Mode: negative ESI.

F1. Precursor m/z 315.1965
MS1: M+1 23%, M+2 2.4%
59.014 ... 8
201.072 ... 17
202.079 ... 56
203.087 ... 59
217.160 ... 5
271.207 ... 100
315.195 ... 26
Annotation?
Tentatively 15-deoxy-PGJ2, CCCCCC=CC=C1C(=O)C=CC1CC=CCCCC(=O)O (C20H28O3, [M-H]-). Much of the strong signal is not assigned to this ion. Retention 0.6 min. Collision energy 40.

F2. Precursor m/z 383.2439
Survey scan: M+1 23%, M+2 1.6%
81.035 ... 5 C5H5O-
83.050 ... 23 C5H7O-
105.071 ... 9 C8H9-
163.113 ... 5 C11H15O-
187.149 ... 21 C14H19- loss of C7H16O6
189.129 ... 6 C13H17O- loss of C8H18O5
201.072 ... 11
202.079 ... 33
203.087 ... 27
205.161 ... 9 C14H21O- loss of C7H14O5
215.108 ... 7
245.189 ... 6
271.206 ... 6
283.155 ... 5 C15H23O5- loss of C6H12O
315.197 ... 16 C20H27O3- loss of CH8O3
333.209 ... 6
351.219 ... 4
383.244 ... 100 precursor
Which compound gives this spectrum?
Ion C21H35O6-, likely [M-H]- of C21H36O6; structure open. Class: Fatty Acyls. Retention 0.6 min. Collision energy 40.

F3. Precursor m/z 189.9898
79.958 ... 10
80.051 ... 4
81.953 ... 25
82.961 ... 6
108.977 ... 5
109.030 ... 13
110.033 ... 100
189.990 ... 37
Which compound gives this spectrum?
The ion is C6H5O5S-. The selected precursor is its M+1 isotope peak. Retention 0.6 min. Collision energy 40.

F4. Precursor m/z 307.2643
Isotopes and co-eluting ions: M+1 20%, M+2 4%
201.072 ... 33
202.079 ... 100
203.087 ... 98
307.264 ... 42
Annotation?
Ion formula probably C20H35O2-. Much of the strong signal is not assigned to this ion. Retention 0.7 min. Collision energy 40.

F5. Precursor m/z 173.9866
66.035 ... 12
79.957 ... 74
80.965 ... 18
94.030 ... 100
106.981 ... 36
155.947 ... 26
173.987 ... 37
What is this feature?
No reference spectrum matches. Ranked ion formulas (unconfirmed): C5H4NO4S- 0.96. Top candidate: [M-H]- of C5H5NO4S. Assuming C5H4NO4S-: fragment formulas: 106.981 C2H3O3S-, 94.030 C5H4NO-, 80.965 HO3S-, 66.035 C4H4N-. Mass differences fit SO3 to 94.030. The spectrum may be mixed. Retention 0.7 min. Collision energy 40.

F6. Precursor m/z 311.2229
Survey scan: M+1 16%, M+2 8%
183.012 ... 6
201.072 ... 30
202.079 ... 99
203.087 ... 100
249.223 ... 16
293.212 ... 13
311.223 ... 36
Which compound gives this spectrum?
The ion is C18H31O4-. Much of the strong signal is not assigned to this ion. Retention 0.8 min. Collision energy 40.

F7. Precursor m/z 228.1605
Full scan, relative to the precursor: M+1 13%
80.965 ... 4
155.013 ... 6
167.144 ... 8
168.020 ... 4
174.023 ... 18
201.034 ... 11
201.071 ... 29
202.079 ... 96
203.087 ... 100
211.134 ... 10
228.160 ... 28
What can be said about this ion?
Ion C12H22NO3-, likely [M-H]- of C12H23NO3; structure open. Much of the strong signal is not assigned to this ion. Retention 0.8 min. Collision energy 40.

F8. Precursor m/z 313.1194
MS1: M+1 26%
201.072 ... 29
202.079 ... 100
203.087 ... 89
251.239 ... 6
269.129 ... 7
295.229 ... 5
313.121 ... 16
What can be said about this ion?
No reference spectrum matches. Ranked ion formulas (unconfirmed): C17H17N2O4- 0.95. Top candidate: [M-H]- of C17H18N2O4. Retention 0.8 min. Collision energy 40.

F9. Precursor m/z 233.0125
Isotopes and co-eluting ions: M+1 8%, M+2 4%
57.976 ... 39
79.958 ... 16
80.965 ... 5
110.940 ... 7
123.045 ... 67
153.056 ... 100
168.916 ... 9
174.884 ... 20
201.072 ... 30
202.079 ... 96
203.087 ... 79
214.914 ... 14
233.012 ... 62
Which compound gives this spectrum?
Ion C8H9O6S-, likely [M-H]- of C8H10O6S; structure open. Retention 0.8 min. Collision energy 40.

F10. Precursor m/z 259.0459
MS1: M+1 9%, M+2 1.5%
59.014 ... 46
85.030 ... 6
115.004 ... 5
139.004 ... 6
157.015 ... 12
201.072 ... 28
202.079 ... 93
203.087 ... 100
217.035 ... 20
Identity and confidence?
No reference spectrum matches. No confident formula. Mass differences fit C2H2O to 217.035. Low-mass fragments fit 157.015 C6H5O5-, 85.030 C4H5O2-, 59.014 C2H3O2-. Retention 0.9 min. Collision energy 40.

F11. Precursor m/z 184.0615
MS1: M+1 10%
64.749 ... 9
66.035 ... 64 C4H4N- loss of C4H6O4
94.030 ... 100 C5H4NO- loss of C3H6O3
105.208 ... 8
108.046 ... 10 C6H6NO- loss of C2H4O3
What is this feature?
Ion C8H10NO4-, likely [M-H]- of C8H11NO4; structure open. Retention 0.9 min. Collision energy 40.

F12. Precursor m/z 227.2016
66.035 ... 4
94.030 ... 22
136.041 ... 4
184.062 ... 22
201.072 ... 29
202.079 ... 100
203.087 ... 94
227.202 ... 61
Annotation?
The ion is C14H27O2-. Much of the strong signal is not assigned to this ion. The spectrum may be mixed. Retention 0.9 min. Collision energy 40.

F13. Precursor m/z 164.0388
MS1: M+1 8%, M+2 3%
64.454 ... 9
65.623 ... 9
71.451 ... 9
79.957 ... 75
80.965 ... 99 HO3S- loss of C5H9N
164.039 ... 100 precursor
What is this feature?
Ion C5H10NO3S-, likely [M-H]- of C5H11NO3S; structure open. Retention 1.0 min. Collision energy 40.
Chance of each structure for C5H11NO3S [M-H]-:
- Methionine sulfoxide, C[S+]([O-])CCC(N)C(=O)O, p=0.13
- Piperidine-4-sulfonic acid, O=S(=O)(O)C1CCNCC1, p=0.04
- something else, p=0.83

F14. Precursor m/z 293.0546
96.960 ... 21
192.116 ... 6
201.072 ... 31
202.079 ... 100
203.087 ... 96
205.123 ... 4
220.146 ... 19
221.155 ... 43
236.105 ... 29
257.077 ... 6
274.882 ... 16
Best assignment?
Ion formula probably C10H14ClN2O6-. The call may need more than this one scan. Much of the strong signal is not assigned to this ion. The spectrum may be mixed. Retention 1.0 min. Collision energy 40.

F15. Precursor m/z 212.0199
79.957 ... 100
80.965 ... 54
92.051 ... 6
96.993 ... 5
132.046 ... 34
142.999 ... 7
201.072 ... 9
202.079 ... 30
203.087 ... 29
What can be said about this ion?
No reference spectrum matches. No confident formula. Low-mass fragments fit 142.999 C5H3O5-. The spectrum may be mixed. Retention 1.0 min. Collision energy 40.

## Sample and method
MS platform: Thermo Orbitrap Exploris 120
Run type: pooled QC
Sample: material: Colon; chromatography: HILIC; Premier ZHILIC column (2.1 × 100 mm, 1.7 μm)
Study: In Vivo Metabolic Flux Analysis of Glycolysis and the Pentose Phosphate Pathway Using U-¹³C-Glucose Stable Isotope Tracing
